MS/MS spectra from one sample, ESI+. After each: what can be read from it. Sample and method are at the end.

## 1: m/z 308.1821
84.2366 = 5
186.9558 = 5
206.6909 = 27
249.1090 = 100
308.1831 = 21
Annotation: Losses from the precursor: C3H9N to 249.1090. Likely the lipid CAR 8:1 (C15H27NO4, [M+Na]+). This scan alone may not settle the call. Retention time: 3.5 min.

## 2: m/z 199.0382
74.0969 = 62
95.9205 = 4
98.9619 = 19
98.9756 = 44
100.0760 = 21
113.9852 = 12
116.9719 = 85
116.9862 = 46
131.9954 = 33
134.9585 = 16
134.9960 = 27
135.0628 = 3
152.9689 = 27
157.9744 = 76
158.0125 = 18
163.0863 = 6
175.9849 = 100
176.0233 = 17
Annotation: Likely inorganic or metal-containing ion. Retention time: 2.6 min.

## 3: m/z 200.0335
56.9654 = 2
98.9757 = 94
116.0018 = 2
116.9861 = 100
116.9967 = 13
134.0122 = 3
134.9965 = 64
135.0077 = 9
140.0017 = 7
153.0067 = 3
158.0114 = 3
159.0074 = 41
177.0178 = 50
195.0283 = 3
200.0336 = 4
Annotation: Probably not a sample metabolite as such: calcium adduct ion, CaC5H10N3O3+. Retention time: 2.3 min.

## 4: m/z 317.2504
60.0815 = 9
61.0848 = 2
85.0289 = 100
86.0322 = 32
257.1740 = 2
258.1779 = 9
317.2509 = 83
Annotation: Ion formula probably C17H34NO4+. The selected precursor is its M+1 isotope peak. Retention time: 2.8 min.

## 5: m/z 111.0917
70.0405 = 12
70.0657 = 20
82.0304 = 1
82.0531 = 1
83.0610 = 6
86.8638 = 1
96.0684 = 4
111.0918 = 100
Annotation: Losses from the precursor: C2H4 to 83.0610. Main product ions: 83.0610 C4H7N2+, 70.0657 C4H8N+. Ion formula probably C6H11N2+. Retention time: 2.4 min.

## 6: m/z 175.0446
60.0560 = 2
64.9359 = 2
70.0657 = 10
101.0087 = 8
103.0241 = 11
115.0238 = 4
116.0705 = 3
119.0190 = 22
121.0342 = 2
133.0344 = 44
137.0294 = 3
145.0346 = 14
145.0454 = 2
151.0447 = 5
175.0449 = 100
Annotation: Losses from the precursor: CH2O to 145.0346, C2H2O to 133.0344. No formula scored well. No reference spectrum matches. Retention time: 2.4 min.

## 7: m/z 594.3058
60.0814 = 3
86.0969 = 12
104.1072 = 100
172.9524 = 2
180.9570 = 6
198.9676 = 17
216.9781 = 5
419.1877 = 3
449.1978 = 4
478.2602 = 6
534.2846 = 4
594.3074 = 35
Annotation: Small ions: 104.1072 C5H14NO+, 86.0969 C5H12N+. Often a marker: 104.1072 (choline); isomers are possible. Candidate ion formulas, none certain: C29H49NNaO8S+ 0.20. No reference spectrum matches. Retention time: 2.7 min.

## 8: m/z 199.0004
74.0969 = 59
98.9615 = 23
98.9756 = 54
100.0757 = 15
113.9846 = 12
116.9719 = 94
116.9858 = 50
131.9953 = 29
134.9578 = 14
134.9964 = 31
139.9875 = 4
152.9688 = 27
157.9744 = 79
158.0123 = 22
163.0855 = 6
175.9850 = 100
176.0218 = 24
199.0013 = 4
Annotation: Likely inorganic or metal-containing ion. Retention time: 2.5 min.

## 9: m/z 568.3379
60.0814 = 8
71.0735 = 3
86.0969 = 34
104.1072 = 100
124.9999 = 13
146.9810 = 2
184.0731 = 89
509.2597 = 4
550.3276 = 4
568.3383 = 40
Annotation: Assigned ions: 184.0731 C5H15NO4P+, 124.9999 C2H6O4P+, 104.1072 C5H14NO+, 86.0969 C5H12N+. A weak lead: LPC 22:6, C30H50NO7P, [M+H]+. Retention time: 2.8 min.

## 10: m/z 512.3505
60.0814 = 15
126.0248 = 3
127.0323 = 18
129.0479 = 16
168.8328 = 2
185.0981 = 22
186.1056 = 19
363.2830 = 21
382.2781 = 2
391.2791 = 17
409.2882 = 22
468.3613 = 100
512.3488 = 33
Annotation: Losses from the precursor: CO2 to 468.3613. Fragments: 468.3613 C26H50N3O2S+, 409.2882 C23H41N2O2S+, 363.2830 C22H39N2S+. Likely formula C27H50N3O4S ([M]+, ion C27H50N3O4S+). Retention time: 4.3 min.
Chance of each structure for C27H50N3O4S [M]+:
- CCCCCCCCCCCCCCCCC(Sc1ncc(CC(C(=O)O)[N+](C)(C)C)[nH]1)C(=O)O (in silico) (17%)
- not listed (83%)

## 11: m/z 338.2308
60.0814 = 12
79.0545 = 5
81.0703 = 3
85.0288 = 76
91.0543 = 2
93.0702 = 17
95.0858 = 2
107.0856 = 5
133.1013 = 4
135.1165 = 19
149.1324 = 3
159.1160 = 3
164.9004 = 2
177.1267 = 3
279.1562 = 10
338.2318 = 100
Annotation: Main product ions: 135.1165 C10H15+, 93.0702 C7H9+, 85.0288 C4H5O2+. Likely formula C19H31NO4 ([M+H]+, ion C19H32NO4+). Retention time: 2.8 min.

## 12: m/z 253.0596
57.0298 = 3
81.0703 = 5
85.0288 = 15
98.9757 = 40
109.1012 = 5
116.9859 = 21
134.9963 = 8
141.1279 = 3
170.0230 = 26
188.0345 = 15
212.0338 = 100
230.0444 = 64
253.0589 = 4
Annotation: Small ions: 85.0288 C4H5O2+. No formula scored well. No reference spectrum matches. Retention time: 2.9 min.

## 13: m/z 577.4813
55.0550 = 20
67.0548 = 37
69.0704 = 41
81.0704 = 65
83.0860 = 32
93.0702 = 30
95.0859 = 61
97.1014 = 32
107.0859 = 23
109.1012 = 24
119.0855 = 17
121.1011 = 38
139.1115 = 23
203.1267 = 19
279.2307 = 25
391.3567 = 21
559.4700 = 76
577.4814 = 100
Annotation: Assigned ions: 95.0859 C7H11+, 81.0704 C6H9+. Composition C36H65O5+; not identified further. Likely class: Fatty Acyls. Retention time: 2.8 min.

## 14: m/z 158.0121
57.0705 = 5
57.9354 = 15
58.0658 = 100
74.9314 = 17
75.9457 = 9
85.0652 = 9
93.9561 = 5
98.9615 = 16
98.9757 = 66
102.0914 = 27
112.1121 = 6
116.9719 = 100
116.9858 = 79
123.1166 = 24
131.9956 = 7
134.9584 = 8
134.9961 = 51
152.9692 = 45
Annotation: Likely inorganic or metal-containing ion. Retention time: 3.9 min.

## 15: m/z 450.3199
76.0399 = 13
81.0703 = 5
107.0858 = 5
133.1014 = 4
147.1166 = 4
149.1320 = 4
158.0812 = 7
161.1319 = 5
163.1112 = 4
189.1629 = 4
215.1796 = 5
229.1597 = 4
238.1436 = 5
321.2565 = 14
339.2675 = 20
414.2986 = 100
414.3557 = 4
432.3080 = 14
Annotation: Fragment formulas: 339.2675 C24H35O+, 321.2565 C24H33+, 215.1796 C16H23+, 161.1319 C12H17+, 158.0812 C7H12NO3+, 76.0399 C2H6NO2+. Composition C26H44NO5+; not identified further. Retention time: 4.0 min.

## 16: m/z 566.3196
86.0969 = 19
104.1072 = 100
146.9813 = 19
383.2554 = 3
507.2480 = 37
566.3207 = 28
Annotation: Losses from the precursor: C3H9N to 507.2480. Peaks explained: 507.2480 C25H41NaO7P+, 146.9813 C2H5NaO4P+, 104.1072 C5H14NO+, 86.0969 C5H12N+. A weak lead: LPC 20:4, C28H50NO7P, [M+Na]+. Retention time: 2.5 min.

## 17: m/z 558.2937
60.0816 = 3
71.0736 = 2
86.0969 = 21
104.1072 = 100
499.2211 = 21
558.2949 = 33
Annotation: Losses from the precursor: C3H9N to 499.2211. Fragment formulas: 499.2211 C23H41KO7P+, 104.1072 C5H14NO+. A weak lead: LPC 18:2, C26H50NO7P, [M+K]+. Retention time: 2.7 min.

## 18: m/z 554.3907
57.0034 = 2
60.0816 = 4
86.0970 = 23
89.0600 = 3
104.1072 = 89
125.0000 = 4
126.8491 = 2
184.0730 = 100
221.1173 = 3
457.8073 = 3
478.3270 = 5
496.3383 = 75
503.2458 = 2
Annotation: Peaks explained: 496.3383 C24H51NO7P+, 184.0730 C5H15NO4P+, 104.1072 C5H14NO+. Likely formula C26H53N2O7P ([M+NH4]+, ion C26H57N3O7P+). Retention time: 2.7 min.

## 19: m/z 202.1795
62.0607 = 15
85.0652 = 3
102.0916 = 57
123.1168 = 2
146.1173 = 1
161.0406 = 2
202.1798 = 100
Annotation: Main product ions: 102.0916 C5H12NO+, 85.0652 C5H9O+, 62.0607 C2H8NO+. [M+H]+ of C11H23NO2; a weak lead is 4-Hydroxy-1-(2-hydroxyethyl)-2,2,6,6-tetramethylpiperidine, CC1(C)CC(O)CC(C)(C)N1CCO or something close to it. Likely class: Piperidines. Retention time: 1.9 min.
Chance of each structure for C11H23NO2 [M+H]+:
- 4-Hydroxy-1-(2-hydroxyethyl)-2,2,6,6-tetramethylpiperidine, CC1(C)CC(O)CC(C)(C)N1CCO (39%)
- 1-(2-hydroxyethyl)-2,2,5,6-tetramethylpiperidin-4-ol, CC1C(O)CC(C)(C)N(CCO)C1C (4%)
- 1-(2-hydroxyethyl)-2,2,5,5-tetramethylpiperidin-4-ol, CC1(C)CN(CCO)C(C)(C)CC1O (4%)
- not listed (53%)

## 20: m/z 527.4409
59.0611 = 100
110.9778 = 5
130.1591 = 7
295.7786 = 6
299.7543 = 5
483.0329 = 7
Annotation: Small ions: 130.1591 C8H20N+, 59.0611 C2H7N2+. Candidate ion formulas, none certain: C30H59N2O5+ 0.41. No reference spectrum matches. Retention time: 3.6 min.

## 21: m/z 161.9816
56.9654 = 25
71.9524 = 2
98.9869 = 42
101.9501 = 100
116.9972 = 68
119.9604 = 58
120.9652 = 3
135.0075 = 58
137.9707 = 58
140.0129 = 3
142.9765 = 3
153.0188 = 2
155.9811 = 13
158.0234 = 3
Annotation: Likely inorganic or metal-containing ion. Retention time: 2.0 min.

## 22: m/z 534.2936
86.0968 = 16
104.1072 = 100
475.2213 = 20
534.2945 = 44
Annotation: Losses from the precursor: C3H9N to 475.2213. Fragments: 475.2213 C21H41KO7P+, 104.1072 C5H14NO+. Likely the lipid LPC 16:0 (C24H50NO7P, [M+K]+). Retention time: 3.1 min.

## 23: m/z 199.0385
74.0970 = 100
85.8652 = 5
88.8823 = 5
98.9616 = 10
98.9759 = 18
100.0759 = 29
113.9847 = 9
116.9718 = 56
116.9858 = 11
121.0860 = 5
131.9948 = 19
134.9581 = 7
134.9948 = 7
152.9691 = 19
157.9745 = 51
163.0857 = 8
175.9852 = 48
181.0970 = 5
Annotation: Likely inorganic or metal-containing ion. Retention time: 3.8 min.

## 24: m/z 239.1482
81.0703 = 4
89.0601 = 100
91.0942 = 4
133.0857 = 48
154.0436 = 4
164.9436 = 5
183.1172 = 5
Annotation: [M+H]+ of C10H22O6; probably pentaethylene glycol, OCCOCCOCCOCCOCCO or a near isomer. Likely class: Organooxygen compounds. Retention time: 4.0 min.
Chance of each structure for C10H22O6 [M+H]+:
- pentaethylene glycol, OCCOCCOCCOCCOCCO (44%)
- not listed (56%)

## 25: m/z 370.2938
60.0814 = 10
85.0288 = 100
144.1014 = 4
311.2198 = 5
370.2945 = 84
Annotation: Assigned ions: 144.1014 C7H14NO2+, 85.0288 C4H5O2+, 60.0814 C3H10N+. Likely formula C21H40NO4 ([M]+, ion C21H40NO4+). Likely class: Fatty Acyls. Retention time: 2.1 min.

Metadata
Organism: Homo sapiens
Instrument: Q-Exactive HF
Run details: time: after training; treatment: after mindfulness training
Study: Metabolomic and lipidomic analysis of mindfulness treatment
